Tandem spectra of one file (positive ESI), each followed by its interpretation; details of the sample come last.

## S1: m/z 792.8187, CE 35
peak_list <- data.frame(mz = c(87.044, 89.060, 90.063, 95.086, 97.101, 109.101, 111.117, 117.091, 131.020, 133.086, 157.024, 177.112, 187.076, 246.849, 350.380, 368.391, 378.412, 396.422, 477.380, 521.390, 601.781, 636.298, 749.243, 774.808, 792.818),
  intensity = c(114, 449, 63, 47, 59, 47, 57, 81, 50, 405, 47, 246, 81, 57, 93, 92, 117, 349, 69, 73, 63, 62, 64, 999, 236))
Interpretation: A weak lead: Cer 52:0;O2, C52H105NO3, [M+H]+. Confidence 0.51. The spectrum may be mixed. Retention 13.1 min.
Peak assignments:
87.044 = C4H7O2+
95.086 = C7H11+
97.101 = C7H13+
109.101 = C8H13+
111.117 = C8H15+
117.091 = C6H13O2+
774.808 = C52H104NO2+
792.818 = precursor

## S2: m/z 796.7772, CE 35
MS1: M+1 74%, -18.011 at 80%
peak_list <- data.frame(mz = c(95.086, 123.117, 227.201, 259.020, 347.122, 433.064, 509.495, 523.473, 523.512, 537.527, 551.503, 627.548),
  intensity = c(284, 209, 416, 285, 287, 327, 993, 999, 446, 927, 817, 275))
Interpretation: The ion is C50H102NO5+. Retention 13.2 min.

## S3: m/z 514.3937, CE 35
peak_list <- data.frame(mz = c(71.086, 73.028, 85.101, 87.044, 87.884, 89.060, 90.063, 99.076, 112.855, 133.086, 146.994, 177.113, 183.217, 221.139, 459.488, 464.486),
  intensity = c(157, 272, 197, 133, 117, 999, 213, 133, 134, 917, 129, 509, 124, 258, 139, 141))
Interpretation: By mass alone: 89.060 C4H9O2+, 87.044 C4H7O2+, 85.101 C6H13+, 73.028 C3H5O2+, 71.086 C5H11+. Possible markers: 89.060 (polyethylene glycol unit). The spectrum may be mixed. Retention 13.2 min.

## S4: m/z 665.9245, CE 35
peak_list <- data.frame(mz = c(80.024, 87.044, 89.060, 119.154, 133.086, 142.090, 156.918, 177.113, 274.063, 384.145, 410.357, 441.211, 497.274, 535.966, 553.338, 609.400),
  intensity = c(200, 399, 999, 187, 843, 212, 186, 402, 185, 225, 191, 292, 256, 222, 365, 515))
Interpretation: By mass alone: 89.060 C4H9O2+, 87.044 C4H7O2+. Possible markers: 89.060 (polyethylene glycol unit). Retention 13.1 min.

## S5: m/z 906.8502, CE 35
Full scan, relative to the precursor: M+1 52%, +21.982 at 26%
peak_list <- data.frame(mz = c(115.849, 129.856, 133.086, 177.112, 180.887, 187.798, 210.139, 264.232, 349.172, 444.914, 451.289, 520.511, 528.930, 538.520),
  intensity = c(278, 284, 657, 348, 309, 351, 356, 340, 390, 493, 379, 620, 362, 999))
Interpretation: Ion formula probably C57H112NO6+. Retention 13.2 min.

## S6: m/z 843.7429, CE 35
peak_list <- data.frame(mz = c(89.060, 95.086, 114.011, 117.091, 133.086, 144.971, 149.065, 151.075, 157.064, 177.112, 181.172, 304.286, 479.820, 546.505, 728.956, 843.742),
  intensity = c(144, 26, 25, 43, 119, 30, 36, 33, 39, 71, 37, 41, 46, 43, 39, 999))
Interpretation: By mass alone: 117.091 C6H13O2+, 95.086 C7H11+, 89.060 C4H9O2+. Possible markers: 89.060 (polyethylene glycol unit). The spectrum may be mixed. Retention 13.1 min.

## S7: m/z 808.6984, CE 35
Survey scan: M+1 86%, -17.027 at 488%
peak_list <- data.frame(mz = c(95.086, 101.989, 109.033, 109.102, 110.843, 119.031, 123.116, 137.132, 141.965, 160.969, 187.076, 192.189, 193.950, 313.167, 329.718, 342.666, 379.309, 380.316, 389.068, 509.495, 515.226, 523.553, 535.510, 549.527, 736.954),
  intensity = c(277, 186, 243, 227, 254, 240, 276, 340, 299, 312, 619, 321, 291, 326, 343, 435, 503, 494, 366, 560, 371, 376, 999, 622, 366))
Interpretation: Ion formula probably C56H90NO2+. Some main peaks are unassigned, so the spectrum may be mixed. Retention 13.1 min.

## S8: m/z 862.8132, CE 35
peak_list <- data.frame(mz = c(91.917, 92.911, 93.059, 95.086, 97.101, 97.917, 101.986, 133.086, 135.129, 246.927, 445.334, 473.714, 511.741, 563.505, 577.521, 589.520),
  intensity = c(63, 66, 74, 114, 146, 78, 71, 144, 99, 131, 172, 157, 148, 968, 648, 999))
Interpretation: By mass alone: 97.101 C7H13+, 95.086 C7H11+. Retention 13.1 min.

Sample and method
Sample origin: Homo sapiens
Instrument: Obitrap ID-X Tribrid
Sample: material: tibial bone; clinical group: deceased body donor; time: 219 days post-mortem; method: reversed-phase C18, positive ESI, lipidomics; decomposition stage: Skeletonised
Title: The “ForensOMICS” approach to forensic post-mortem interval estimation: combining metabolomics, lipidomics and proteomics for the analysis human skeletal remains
